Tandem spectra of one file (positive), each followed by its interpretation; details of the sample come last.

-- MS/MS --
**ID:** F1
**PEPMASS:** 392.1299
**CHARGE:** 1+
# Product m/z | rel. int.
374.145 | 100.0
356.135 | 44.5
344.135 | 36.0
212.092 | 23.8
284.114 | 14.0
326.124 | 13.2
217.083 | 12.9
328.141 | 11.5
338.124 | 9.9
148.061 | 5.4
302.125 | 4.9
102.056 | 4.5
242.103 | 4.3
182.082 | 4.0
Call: Ion formula C14H22N3O10+; adduct and structure open. This scan alone may not settle the call. Some main peaks are unassigned, so the spectrum may be mixed. Observed at 2.4 min.

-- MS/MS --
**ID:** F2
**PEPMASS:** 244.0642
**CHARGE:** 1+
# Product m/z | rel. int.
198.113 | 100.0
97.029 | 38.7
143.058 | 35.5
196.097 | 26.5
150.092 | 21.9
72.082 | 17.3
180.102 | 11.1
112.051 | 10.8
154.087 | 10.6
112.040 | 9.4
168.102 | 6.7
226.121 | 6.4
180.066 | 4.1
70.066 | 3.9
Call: Small ions: 150.092 C9H12NO+, 97.029 C5H5O2+, 72.082 C4H10N+. No formula scored well. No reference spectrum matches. Observed at 2.4 min.

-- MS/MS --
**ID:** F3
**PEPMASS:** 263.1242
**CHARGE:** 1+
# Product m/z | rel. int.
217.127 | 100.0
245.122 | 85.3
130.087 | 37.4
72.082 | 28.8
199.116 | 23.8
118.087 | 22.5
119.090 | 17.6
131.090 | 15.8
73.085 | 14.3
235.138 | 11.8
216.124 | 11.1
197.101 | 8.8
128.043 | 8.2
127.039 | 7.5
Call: Small ions: 130.087 C6H12NO2+, 118.087 C5H12NO2+, 72.082 C4H10N+. No formula scored well. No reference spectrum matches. Observed at 2.4 min.

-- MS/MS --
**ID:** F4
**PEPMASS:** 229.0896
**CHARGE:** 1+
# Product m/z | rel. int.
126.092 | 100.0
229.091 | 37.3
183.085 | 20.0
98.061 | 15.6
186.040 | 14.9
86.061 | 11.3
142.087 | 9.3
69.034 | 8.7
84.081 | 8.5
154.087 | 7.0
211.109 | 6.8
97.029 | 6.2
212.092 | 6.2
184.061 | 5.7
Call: Mass differences fit CH2O2 to 183.085. Small ions: 97.029 C5H5O2+, 69.034 C4H5O+. No formula scored well. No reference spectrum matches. Observed at 2.4 min.

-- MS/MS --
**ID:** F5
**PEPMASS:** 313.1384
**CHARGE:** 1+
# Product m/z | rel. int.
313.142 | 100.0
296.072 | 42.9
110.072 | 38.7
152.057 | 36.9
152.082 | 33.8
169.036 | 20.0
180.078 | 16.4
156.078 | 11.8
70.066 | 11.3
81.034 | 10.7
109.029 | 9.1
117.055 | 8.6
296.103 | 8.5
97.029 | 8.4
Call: Best ion formula, uncertain: C14H21N2O6+. Possibly formed in the source. Observed at 2.4 min.

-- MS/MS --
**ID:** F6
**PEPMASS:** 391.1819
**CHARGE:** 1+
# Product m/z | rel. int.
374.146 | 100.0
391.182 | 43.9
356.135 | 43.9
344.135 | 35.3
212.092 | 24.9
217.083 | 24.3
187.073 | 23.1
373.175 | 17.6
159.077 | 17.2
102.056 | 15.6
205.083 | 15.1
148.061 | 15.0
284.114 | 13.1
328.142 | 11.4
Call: Best ion formula, uncertain: C15H27N4O8+. Another ion of the same compound would help confirm this. Observed at 2.4 min.

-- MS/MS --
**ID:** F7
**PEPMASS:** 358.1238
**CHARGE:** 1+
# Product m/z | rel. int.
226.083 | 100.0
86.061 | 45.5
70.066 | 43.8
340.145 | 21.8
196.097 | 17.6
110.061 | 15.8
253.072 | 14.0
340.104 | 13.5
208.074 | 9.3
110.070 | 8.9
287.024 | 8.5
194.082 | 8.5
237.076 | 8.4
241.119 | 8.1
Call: Reads as calcium adduct ion (CaC14H26N2O4S+). Confidence 0.52. Observed at 2.4 min.

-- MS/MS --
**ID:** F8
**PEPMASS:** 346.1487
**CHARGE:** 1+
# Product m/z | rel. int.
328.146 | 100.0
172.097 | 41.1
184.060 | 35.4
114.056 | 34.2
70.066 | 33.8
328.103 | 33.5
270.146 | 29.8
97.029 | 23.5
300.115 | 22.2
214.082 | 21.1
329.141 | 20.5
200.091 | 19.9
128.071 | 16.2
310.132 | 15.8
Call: Mass differences fit C6H10O4 to 200.091. Small ions: 114.056 C5H8NO2+, 97.029 C5H5O2+, 70.066 C4H8N+. No formula scored well. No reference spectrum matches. Observed at 2.4 min.

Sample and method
Source given for the study: cereal vinegar sediment (food)
Acquired on: Q Exactive HF-X
Preparation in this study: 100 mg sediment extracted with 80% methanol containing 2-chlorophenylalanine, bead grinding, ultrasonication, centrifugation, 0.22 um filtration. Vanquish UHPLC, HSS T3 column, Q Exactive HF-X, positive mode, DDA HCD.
Material: cereal vinegar sediment
Extract: 80% methanol
Method: positive mode, HSS T3, Q Exactive HF-X
Dataset: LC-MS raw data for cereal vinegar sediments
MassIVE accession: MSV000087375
